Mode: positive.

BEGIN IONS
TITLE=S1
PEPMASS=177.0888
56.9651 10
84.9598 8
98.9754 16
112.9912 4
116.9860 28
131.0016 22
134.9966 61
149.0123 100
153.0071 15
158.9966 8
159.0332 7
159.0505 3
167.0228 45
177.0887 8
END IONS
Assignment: The ion is C9H14NaO2+. This ion alone may not settle the call. Some main peaks are unassigned, so the spectrum may be mixed. Retention 357 s.

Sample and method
Instrument: Q Exactive HF
Sample: method: positive mode LC-MS/MS, Q Exactive HF; run type: blank
Project: DOM Interlab-LCMS 2021 - Lab24
